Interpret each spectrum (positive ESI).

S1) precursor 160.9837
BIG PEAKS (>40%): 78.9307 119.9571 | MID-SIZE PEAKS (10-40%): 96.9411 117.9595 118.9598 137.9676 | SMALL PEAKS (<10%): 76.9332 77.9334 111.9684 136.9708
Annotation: Reads as inorganic or metal-containing ion. (p = 0.80). Observed at 13.9 min.

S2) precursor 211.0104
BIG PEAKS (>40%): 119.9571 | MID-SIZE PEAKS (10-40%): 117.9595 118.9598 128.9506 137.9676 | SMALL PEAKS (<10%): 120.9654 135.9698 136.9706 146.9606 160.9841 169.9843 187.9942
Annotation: Reads as inorganic or metal-containing ion. (p = 0.80). Observed at 13.9 min.

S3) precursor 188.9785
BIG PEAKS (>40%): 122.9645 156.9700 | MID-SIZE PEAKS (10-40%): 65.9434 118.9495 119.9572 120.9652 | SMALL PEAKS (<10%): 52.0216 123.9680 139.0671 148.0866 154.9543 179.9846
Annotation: Reads as inorganic or metal-containing ion. (p = 0.80). Observed at 14.0 min.

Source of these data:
Instrument: Q Exactive
Run type: blank
Method: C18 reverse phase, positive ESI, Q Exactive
Dataset: ABX 3D Mouse Plates 17-21
MassIVE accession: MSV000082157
